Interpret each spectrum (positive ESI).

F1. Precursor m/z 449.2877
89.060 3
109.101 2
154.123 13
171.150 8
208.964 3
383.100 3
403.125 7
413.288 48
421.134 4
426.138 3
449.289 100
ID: No formula scored well. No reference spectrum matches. RT = 627 s

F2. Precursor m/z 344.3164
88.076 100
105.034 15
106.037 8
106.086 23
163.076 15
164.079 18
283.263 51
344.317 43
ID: No formula scored well. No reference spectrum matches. RT = 625 s

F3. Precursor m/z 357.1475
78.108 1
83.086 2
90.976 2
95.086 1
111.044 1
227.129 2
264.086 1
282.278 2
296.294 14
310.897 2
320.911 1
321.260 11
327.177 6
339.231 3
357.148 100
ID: No formula scored well. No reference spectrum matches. RT = 627 s

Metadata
Mass spectrometer: Q-Exactive
Run type: blank
Project: Pseudonitzschia Metabolomes
